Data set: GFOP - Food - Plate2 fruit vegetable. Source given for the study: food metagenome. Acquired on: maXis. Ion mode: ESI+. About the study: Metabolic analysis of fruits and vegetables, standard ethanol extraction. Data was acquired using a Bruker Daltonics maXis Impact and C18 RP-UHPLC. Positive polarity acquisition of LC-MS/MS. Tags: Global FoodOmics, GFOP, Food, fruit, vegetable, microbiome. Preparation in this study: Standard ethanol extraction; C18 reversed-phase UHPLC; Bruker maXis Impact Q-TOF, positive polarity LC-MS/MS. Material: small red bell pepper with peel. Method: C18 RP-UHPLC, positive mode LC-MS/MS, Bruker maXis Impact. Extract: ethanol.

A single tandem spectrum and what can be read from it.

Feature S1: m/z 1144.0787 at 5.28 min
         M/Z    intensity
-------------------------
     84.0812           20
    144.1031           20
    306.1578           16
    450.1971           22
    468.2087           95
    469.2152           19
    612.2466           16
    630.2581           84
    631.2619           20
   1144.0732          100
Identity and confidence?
Fragments with one fitting formula: 144.1031 C7H14NO2+, 84.0812 C5H10N+. Possible markers: 84.0812 (lysine or pipecolate immonium). No formula scored well. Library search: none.
